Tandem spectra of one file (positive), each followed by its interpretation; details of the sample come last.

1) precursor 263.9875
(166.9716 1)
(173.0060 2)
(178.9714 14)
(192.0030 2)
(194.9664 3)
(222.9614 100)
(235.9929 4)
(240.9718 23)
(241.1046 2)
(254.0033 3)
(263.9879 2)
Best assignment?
Reads as inorganic or metal-containing ion. (p = 0.80). Retention 4.4 min.

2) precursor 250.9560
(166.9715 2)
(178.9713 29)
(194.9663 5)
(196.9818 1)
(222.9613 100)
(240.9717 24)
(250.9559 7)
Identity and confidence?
Reads as inorganic or metal-containing ion. (p = 0.80). Retention 4.5 min.

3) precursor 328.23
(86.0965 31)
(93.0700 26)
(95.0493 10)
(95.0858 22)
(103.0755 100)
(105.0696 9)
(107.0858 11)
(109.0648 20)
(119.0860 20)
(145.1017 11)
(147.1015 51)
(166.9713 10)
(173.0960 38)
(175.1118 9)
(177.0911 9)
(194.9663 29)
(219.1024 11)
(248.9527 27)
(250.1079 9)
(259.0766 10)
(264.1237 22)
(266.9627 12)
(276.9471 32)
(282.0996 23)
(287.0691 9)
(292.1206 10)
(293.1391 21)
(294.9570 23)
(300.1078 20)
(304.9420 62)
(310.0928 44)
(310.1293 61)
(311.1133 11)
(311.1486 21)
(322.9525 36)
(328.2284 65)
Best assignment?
By mass alone: 119.0860 C9H11+, 109.0648 C7H9O+, 107.0858 C8H11+, 105.0696 C8H9+, 103.0755 C5H11O2+, 95.0858 C7H11+, 95.0493 C6H7O+, 93.0700 C7H9+, 86.0965 C5H12N+. Commonly read as 86.0965 (leucine or isoleucine immonium), though other structures fit. Retention 4.5 min.

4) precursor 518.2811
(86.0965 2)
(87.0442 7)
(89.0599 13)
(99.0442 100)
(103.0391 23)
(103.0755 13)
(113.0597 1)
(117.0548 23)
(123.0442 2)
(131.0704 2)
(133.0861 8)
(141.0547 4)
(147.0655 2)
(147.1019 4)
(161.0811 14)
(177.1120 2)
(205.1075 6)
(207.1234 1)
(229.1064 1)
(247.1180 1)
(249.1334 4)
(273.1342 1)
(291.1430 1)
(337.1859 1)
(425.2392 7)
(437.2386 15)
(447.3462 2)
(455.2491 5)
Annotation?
By mass alone: 161.0811 C7H13O4+, 133.0861 C6H13O3+, 117.0548 C5H9O3+, 103.0755 C5H11O2+, 103.0391 C4H7O3+, 99.0442 C5H7O2+, 89.0599 C4H9O2+, 87.0442 C4H7O2+. Retention 4.5 min.

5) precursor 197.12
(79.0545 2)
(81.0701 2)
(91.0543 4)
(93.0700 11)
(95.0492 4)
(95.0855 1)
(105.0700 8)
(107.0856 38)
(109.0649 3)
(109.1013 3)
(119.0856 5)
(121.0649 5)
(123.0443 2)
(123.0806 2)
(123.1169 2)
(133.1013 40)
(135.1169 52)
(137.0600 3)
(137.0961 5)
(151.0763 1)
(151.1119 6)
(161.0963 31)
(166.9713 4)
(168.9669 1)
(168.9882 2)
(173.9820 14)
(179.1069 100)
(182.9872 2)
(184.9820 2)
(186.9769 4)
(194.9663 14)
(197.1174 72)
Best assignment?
No confident match or formula. Retention 4.5 min.

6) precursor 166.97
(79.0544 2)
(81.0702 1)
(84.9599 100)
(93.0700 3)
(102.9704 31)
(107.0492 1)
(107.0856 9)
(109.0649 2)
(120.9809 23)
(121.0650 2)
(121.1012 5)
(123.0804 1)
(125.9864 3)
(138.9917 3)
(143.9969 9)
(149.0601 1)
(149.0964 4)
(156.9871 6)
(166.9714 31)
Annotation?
Reads as inorganic or metal-containing ion. (p = 0.80). Retention 4.5 min.

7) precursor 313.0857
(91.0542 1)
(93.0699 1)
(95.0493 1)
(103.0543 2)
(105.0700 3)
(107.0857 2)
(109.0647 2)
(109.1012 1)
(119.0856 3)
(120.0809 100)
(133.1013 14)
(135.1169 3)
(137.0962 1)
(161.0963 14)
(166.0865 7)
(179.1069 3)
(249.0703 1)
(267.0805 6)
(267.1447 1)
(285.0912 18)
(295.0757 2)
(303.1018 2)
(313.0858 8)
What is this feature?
By mass alone: 133.1013 C10H13+, 120.0809 C8H10N+. Commonly read as 120.0809 (phenylalanine immonium), though other structures fit. Retention 4.5 min.

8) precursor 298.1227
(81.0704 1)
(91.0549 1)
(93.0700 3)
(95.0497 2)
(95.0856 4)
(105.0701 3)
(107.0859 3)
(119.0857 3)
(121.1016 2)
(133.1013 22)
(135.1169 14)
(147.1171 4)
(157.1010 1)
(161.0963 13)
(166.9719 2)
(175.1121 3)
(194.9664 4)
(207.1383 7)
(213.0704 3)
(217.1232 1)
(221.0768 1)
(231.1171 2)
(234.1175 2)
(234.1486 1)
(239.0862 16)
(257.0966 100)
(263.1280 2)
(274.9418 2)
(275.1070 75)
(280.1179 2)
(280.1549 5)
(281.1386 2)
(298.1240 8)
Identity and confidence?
By mass alone: 135.1169 C10H15+, 133.1013 C10H13+. Retention 4.6 min.

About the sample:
Study organism: Pseudonitzschia
MS platform: Q-Exactive
Setting: coastal seawater site
Extract: unfiltered
Material: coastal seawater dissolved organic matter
Title: Pseudonitzschia Metabolomes
